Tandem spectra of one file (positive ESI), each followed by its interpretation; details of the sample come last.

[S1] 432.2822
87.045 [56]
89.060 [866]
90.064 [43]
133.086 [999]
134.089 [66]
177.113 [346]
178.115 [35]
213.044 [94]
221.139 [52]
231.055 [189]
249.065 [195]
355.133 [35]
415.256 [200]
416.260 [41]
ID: Likely Nonaethylene glycol, OCCOCCOCCOCCOCCOCCOCCOCCOCCO (C18H38O10, [M+NH4]+). Likely class: Organooxygen compounds. Estimated probability 0.84. Elutes at 178 s.
Peak formulas, by exact mass: 415.256 C18H39O10+ loss of NH3; 221.139 C10H21O5+ from *CCOCCOCCOCCOCCO; 177.113 C8H17O4+ from *CCOCCOCCOCCO; 133.086 C6H13O3+ from *CCOCCOCCO; 89.060 C4H9O2+ from *CCOCCO; 87.045 C4H7O2+
Candidates for C18H38O10 [M+NH4]+, with the chance of each: Nonaethylene glycol, OCCOCCOCCOCCOCCOCCOCCOCCOCCO 84%; something else 16%

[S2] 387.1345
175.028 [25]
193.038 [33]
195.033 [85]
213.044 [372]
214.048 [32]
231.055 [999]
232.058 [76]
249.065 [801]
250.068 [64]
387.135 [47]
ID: Formula candidates: C23H19N2O4+ (score 0.17, explains 92%); C20H20FN2O5+ (score 0.11, explains 97%); C15H23N4O6S+ (score 0.09, explains 97%). Elutes at 178 s.

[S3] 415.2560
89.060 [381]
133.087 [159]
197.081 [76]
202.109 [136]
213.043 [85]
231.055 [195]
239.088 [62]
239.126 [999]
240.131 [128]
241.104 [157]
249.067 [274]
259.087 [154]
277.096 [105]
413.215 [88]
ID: Composition C18H39O10+; not identified further. Some main peaks are unassigned, so the spectrum may be mixed. Elutes at 180 s.

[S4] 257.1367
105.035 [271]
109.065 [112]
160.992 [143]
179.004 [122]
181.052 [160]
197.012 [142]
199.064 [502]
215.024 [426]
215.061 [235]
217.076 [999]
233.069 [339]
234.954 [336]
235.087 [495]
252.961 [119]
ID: Unknown. Elutes at 184 s.

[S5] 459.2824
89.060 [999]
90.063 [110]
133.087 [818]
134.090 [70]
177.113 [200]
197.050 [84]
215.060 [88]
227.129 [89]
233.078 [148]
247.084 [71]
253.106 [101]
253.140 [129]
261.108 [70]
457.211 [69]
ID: Likely decaethylene glycol, OCCOCCOCCOCCOCCOCCOCCOCCOCCOCCO (C20H42O11, [M+H]+). This scan alone may not settle the call. Estimated probability 0.76. Elutes at 186 s.
Peak formulas, by exact mass: 227.129 C12H19O4+; 177.113 C8H17O4+ from *CCOCCOCCOCCO; 133.087 C6H13O3+ from *CCOCCOCCO; 89.060 C4H9O2+ from *CCOCCO
Candidates for C20H42O11 [M+H]+, with the chance of each: decaethylene glycol, OCCOCCOCCOCCOCCOCCOCCOCCOCCOCCO 76%; something else 24%

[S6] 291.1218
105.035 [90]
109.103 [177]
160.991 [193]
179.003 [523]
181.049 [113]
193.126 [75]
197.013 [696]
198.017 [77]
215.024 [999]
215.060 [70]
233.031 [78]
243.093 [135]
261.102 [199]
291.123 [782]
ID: Reads as metal adduct ion. Estimated probability 0.54. Elutes at 191 s.

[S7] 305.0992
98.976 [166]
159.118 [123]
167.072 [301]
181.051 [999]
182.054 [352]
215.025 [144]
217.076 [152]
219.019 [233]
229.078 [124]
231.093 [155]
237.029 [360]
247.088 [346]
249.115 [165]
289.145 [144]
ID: Reads as calcium adduct ion (CaC11H23NO4S+). Estimated probability 0.57. Elutes at 196 s.

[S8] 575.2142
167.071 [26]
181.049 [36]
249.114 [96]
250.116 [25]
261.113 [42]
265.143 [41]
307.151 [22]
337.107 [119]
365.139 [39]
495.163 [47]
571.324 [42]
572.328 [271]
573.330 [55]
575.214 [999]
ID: Composition C27H36NaO12+; not identified further. This scan alone may not settle the call. Estimated probability 0.92. Elutes at 196 s.
Peak formulas, by exact mass: 575.214 precursor; 249.114 C14H17O4+; 167.071 C9H11O3+

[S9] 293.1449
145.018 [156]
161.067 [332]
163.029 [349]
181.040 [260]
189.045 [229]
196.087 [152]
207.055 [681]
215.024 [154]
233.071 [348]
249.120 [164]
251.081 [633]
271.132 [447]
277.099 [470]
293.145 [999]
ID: Reads as calcium adduct ion (CaC15H25O3+). Estimated probability 0.55. Elutes at 198 s.

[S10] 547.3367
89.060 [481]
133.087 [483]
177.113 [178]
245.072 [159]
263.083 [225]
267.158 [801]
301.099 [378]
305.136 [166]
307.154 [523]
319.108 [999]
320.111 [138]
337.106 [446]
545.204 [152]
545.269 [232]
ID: Composition C24H51O13+; not identified further. Elutes at 198 s.

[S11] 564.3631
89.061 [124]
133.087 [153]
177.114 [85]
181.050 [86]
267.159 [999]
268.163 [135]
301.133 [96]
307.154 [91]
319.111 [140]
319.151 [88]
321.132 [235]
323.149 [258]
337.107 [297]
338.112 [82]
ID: [M+NH4]+ of C24H50O13; best candidate, uncertain: dodecaethylene glycol, OCCOCCOCCOCCOCCOCCOCCOCCOCCOCCOCCOCCO. Likely class: Organooxygen compounds. This scan alone may not settle the call. Estimated probability 0.70. Elutes at 200 s.
Peak formulas, by exact mass: 307.154 C17H23O5+; 267.159 C15H23O4+; 181.050 C9H9O4+; 177.114 C8H17O4+; 133.087 C6H13O3+; 89.061 C4H9O2+
Candidates for C24H50O13 [M+NH4]+, with the chance of each: dodecaethylene glycol, OCCOCCOCCOCCOCCOCCOCCOCCOCCOCCOCCOCCO 70%; COC(COCCOCCOCCOCCOCCOCCOCCOCCOCCOCCO)OC 7%; OCCOCCOCCOCCOCCOCCCCOCCOCCOCCOCCOCCOO 4%; something else 19%

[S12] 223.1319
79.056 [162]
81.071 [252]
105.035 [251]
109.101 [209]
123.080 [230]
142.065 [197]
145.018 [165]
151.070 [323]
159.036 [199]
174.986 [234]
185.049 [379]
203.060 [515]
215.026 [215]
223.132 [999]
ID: Ion formula probably C11H20NaO3+. Some main peaks are unassigned, so the spectrum may be mixed. Elutes at 201 s.

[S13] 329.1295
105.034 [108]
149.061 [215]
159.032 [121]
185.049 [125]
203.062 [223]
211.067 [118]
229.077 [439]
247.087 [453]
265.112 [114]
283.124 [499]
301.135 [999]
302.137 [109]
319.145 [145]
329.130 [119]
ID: Neutral losses: CO to 301.135, CH2O2 to 283.124, CH2O2 + H2O to 265.112. Formula candidates: C18H18FN2O3+ (score 0.70, explains 92%); C12H27O6P2+ (score 0.22, explains 92%). Top candidate: [M+H]+ of C18H17FN2O3. Assuming C18H18FN2O3+: fragments: 301.135 C17H18FN2O2+, 283.124 C17H16FN2O+, 265.112 C17H14FN2+, 211.067 C13H8FN2+, 203.062 C11H8FN2O+. Elutes at 201 s.

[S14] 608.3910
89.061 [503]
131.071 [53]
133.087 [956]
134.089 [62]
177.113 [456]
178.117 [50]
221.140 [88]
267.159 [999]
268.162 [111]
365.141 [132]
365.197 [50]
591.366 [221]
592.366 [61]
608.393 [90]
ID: [M+NH4]+ of C26H54O14; best candidate, uncertain: HO-PEG13-OH, OCCOCCOCCOCCOCCOCCOCCOCCOCCOCCOCCOCCOCCO. Likely class: Organooxygen compounds. Estimated probability 0.62. Elutes at 203 s.
Peak formulas, by exact mass: 608.393 precursor; 591.366 C26H55O14+ loss of NH3; 267.159 C15H23O4+; 221.140 C10H21O5+; 177.113 C8H17O4+; 133.087 C6H13O3+; 131.071 C6H11O3+; 89.061 C4H9O2+
Candidates for C26H54O14 [M+NH4]+, with the chance of each: HO-PEG13-OH, OCCOCCOCCOCCOCCOCCOCCOCCOCCOCCOCCOCCOCCO 62%; something else 38%

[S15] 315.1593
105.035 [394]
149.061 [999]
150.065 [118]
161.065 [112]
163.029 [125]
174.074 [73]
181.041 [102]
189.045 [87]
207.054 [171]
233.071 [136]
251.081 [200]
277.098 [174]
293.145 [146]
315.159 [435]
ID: Ion formula probably C19H23O4+. Estimated probability 0.50. Elutes at 203 s.
Peak formulas, by exact mass: 315.159 precursor; 149.061 C9H9O2+; 105.035 C7H5O+

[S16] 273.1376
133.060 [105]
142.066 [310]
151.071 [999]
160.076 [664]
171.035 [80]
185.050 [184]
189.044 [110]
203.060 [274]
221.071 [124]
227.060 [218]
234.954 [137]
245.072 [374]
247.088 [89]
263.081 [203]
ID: Reads as calcium adduct ion (CaC12H25O4+). Estimated probability 0.55. Elutes at 205 s.

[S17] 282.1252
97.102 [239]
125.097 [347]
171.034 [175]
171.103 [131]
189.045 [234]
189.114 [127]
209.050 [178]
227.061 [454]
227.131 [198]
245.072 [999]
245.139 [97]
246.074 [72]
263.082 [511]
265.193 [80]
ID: Fragments with one fitting formula: 97.102 C7H13+. Formula candidates: C15H21ClNO2+ (score 0.31, explains 52%). Elutes at 206 s.

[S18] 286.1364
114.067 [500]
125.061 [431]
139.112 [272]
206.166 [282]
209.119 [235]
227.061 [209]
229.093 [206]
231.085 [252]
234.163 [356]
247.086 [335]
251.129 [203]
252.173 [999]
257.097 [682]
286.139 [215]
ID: Neutral losses: C3H9N to 227.061. Fragments with one fitting formula: 125.061 C7H9O2+. Elutes at 206 s.

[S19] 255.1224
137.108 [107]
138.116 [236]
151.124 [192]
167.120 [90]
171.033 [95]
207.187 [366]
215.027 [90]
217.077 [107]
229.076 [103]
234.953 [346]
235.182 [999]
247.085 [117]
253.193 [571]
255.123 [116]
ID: Ion formula probably C13H19O5+. This scan alone may not settle the call. Some main peaks are unassigned, so the spectrum may be mixed. Elutes at 208 s.

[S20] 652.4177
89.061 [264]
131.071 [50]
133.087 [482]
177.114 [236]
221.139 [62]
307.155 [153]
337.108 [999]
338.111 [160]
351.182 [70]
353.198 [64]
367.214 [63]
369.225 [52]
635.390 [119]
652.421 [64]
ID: Composition C28H62NO15+; not identified further. Likely class: Organooxygen compounds. Estimated probability 0.98. Elutes at 208 s.
Peak formulas, by exact mass: 635.390 C28H59O15+ loss of NH3; 353.198 C19H29O6+; 351.182 C19H27O6+; 307.155 C17H23O5+; 221.139 C10H21O5+; 177.114 C8H17O4+; 133.087 C6H13O3+; 131.071 C6H11O3+; 89.061 C4H9O2+

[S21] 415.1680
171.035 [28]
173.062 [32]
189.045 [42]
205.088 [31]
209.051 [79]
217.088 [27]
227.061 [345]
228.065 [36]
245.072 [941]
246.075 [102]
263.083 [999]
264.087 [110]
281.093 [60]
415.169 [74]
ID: Formula candidates: C22H27N2O4S+ (score 0.34, explains 98%). Elutes at 209 s.

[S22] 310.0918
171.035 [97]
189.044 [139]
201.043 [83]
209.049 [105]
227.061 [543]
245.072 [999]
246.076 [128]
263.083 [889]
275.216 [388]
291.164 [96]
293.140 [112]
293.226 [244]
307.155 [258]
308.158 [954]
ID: No confident match or formula. Elutes at 209 s.

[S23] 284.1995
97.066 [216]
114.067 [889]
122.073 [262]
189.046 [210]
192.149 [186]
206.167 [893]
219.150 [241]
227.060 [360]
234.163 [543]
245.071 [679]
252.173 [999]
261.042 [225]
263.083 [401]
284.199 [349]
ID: Neutral losses: CH4O to 252.173. Elutes at 210 s.

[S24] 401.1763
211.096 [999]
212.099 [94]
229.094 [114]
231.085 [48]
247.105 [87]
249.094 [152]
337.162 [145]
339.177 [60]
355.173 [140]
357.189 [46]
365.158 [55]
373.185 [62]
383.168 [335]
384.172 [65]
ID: Neutral losses: H2O to 383.168, CH2O2 to 355.173, CH2O2 + H2O to 337.162. Elutes at 211 s.

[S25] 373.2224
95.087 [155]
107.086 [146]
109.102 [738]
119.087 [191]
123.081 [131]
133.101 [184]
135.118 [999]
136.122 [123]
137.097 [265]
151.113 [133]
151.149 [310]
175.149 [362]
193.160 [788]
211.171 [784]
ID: Likely formula C19H32O7 ([M+H]+, ion C19H33O7+). Likely class: Fatty Acyls. Estimated probability 0.97. Elutes at 214 s.
Peak formulas, by exact mass: 211.171 C13H23O2+; 193.160 C13H21O+; 175.149 C13H19+; 151.149 C11H19+; 151.113 C10H15O+; 137.097 C9H13O+; 135.118 C10H15+; 133.101 C10H13+; 123.081 C8H11O+; 119.087 C9H11+; 109.102 C8H13+; 107.086 C8H11+; 95.087 C7H11+
Candidates for C19H32O7 [M+H]+, with the chance of each: CC1=CC(=O)CC(C)(C)C1CCC(C)OC1OC(CO)C(O)C(O)C1O 12%; something else 88%

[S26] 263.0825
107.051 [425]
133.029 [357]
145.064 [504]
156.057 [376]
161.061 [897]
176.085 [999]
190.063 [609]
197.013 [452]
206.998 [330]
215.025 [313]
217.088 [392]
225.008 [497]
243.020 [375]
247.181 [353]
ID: Formula candidates: C14H16O3P+ (score 0.83, explains 63%). Elutes at 214 s.

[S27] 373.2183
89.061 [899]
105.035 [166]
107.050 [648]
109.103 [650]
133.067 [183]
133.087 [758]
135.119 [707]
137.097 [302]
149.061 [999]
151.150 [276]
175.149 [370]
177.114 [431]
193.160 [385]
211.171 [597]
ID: Likely formula C19H32O7 ([M+H]+, ion C19H33O7+). Likely class: Fatty Acyls. This scan alone may not settle the call. Estimated probability 0.90. Elutes at 215 s.
Peak formulas, by exact mass: 211.171 C13H23O2+; 193.160 C13H21O+; 177.114 C8H17O4+; 175.149 C13H19+; 151.150 C11H19+; 149.061 C9H9O2+; 137.097 C9H13O+; 135.119 C10H15+; 133.087 C6H13O3+; 133.067 C9H9O+; 109.103 C8H13+; 107.050 C7H7O+; 105.035 C7H5O+; 89.061 C4H9O2+
Candidates for C19H32O7 [M+H]+, with the chance of each: CC1=CC(=O)CC(C)(C)C1CCC(C)OC1OC(CO)C(O)C(O)C1O 11%; something else 89%

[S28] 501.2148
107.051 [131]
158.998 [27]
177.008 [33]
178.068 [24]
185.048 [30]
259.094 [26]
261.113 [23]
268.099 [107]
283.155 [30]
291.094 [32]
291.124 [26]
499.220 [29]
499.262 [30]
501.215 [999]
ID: Ion formula probably C25H34NaO9+. This scan alone may not settle the call. Elutes at 216 s.

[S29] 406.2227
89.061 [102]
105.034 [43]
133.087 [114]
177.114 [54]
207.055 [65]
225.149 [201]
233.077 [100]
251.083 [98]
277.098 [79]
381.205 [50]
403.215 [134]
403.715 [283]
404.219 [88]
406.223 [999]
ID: Ion formula probably C22H32NO6+. This ion alone may not settle the call. Elutes at 219 s.

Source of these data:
Organism: Homo sapiens
Instrument: impact
This injection: method: C18 RP-UHPLC, positive mode, Bruker Maxis Impact; material: Urine
Dataset: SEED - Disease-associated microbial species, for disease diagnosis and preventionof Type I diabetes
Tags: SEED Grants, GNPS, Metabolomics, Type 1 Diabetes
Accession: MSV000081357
